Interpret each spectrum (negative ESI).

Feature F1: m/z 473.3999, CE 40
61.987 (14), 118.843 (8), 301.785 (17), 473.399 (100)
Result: Best ion formula, uncertain: C31H53O3-. RT = 446 s

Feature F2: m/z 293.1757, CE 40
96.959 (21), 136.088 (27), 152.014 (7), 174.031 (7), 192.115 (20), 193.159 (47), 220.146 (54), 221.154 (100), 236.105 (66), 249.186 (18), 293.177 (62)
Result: Neutral losses: CO2 to 249.186. Formula candidates: C17H25O4- (score 0.88, explains 53%). Under C17H25O4-: main product ions: 249.186 C16H25O2-, 221.154 C14H21O2-, 193.159 C13H21O-. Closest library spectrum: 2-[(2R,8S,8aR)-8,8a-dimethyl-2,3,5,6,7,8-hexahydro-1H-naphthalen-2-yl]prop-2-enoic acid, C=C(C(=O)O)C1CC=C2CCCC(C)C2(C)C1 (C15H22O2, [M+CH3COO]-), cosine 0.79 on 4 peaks; too weak to name it. RT = 449 s

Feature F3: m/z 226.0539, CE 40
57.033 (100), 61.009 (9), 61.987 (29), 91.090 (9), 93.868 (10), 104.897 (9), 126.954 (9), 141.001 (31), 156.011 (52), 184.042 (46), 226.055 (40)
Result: Best ion formula, uncertain: C10H12NO3S-. This spectrum alone may not be enough to confirm it. RT = 452 s

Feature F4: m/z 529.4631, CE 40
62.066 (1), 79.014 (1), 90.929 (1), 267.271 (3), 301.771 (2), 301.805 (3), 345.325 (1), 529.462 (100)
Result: Best ion formula, uncertain: C35H61O3-. This scan alone may not settle the call. RT = 455 s

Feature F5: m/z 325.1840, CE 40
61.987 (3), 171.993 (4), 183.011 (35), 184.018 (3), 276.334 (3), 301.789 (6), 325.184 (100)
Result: Best ion formula, uncertain: C18H29O3S-. This scan alone may not settle the call. RT = 448 s

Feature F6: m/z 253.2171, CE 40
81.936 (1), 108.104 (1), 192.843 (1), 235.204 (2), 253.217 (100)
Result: C16H29O2-; most likely C16H30O2 as [M-H]-. No structure assigned. RT = 452 s

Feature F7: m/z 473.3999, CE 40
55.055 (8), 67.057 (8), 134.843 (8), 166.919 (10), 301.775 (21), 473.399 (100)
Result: Best ion formula, uncertain: C31H53O3-. This scan alone may not settle the call. RT = 450 s

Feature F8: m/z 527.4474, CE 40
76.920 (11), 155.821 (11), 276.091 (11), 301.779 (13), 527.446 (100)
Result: The ion is C35H59O3-. This scan alone may not settle the call. RT = 455 s

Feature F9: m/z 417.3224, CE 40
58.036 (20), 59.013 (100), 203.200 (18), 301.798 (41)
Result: Best ion formula, uncertain: C23H45O6-. This ion alone may not settle the call. RT = 446 s

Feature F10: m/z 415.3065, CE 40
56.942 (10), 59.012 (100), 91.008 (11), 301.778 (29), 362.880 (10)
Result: Best ion formula, uncertain: C23H43O6-. RT = 453 s

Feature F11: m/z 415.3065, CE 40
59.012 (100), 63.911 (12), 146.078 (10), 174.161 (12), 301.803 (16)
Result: Best ion formula, uncertain: C23H43O6-. RT = 449 s

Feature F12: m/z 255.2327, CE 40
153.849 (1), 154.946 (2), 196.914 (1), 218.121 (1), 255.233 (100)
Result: Best ion formula, uncertain: C16H31O2-. RT = 452 s

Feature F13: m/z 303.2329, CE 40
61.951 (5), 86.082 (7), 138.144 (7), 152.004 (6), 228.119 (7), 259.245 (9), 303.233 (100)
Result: Best ion formula, uncertain: C20H31O2-. RT = 449 s

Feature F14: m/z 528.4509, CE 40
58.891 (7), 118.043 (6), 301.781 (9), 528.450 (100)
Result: The ion is C35H59O3-. What was isolated is the M+1 isotope of that ion. RT = 445 s

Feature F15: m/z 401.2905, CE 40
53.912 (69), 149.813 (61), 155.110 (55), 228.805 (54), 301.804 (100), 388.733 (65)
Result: Best ion formula, uncertain: C22H41O6-. Some main peaks are unassigned, so the spectrum may be mixed. RT = 453 s

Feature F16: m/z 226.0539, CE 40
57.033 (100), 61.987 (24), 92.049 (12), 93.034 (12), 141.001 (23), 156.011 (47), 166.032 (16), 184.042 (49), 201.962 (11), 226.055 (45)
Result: Best ion formula, uncertain: C10H12NO3S-. This spectrum alone may not be enough to confirm it. RT = 447 s

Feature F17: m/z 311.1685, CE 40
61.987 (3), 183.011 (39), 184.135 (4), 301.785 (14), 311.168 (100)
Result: The ion is C17H27O3S-. This scan alone may not settle the call. RT = 449 s

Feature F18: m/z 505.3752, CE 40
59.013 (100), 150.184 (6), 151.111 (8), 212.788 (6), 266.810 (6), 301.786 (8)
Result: Formula candidates: C28H49N4O4- (score 0.13, explains 55%). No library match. RT = 452 s

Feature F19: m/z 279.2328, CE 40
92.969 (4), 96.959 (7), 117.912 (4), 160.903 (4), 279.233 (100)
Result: Best ion formula, uncertain: C18H31O2-. RT = 447 s

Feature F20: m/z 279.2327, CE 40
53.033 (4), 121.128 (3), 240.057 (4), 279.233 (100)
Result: Best ion formula, uncertain: C18H31O2-. This scan alone may not settle the call. RT = 451 s

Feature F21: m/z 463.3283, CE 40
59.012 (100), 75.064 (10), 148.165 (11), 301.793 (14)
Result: Best ion formula, uncertain: C24H47O8-. This scan alone may not settle the call. RT = 449 s

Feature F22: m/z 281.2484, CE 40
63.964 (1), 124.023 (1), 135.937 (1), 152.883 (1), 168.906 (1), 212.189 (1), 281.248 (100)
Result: Best ion formula, uncertain: C18H33O2-. RT = 454 s

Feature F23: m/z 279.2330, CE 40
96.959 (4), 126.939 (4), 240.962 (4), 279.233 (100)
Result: Best ion formula, uncertain: C18H31O2-. This scan alone may not settle the call. RT = 455 s

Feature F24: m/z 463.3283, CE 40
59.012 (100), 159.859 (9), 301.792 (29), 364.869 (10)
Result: Best ion formula, uncertain: C24H47O8-. This scan alone may not settle the call. RT = 453 s

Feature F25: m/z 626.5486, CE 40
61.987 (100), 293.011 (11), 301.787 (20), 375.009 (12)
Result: Reads as inorganic or metal-containing ion. Confidence 0.65. RT = 449 s

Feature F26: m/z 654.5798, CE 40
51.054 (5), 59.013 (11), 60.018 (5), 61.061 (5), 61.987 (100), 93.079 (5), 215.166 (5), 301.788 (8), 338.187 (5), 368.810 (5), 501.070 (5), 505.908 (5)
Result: Reads as inorganic or metal-containing ion. This scan alone may not settle the call. Confidence 0.78. RT = 454 s

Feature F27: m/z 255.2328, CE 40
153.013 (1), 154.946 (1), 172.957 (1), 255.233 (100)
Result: Best ion formula, uncertain: C16H31O2-. RT = 447 s

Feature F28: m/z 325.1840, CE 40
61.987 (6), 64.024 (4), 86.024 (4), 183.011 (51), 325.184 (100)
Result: Best ion formula, uncertain: C18H29O3S-. This scan alone may not settle the call. RT = 453 s

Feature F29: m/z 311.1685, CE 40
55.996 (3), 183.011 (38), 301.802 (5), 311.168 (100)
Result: [M-H]- of C17H28O3S; probably C11-LAS, CCCCCCC(CCCC)c1ccc(S(=O)(=O)O)cc1 or a near isomer. Confidence 0.72. RT = 454 s.
Structure candidates for C17H28O3S [M-H]-, most likely first: 4-undecan-3-ylbenzenesulfonic acid, CCCCCCCCC(CC)c1ccc(S(=O)(=O)O)cc1 0.26; C11-LAS, CCCCCCC(CCCC)c1ccc(S(=O)(=O)O)cc1 0.13; 4-undecylbenzenesulfonic acid, CCCCCCCCCCCc1ccc(S(=O)(=O)O)cc1 0.03; other 0.58
Annotated peaks: 311.168: precursor; 183.011: C8H7O3S- (C9H20 lost)

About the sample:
Instrument: Thermo Q Exactive HF hybrid Orbitrap
Run type: blank
Data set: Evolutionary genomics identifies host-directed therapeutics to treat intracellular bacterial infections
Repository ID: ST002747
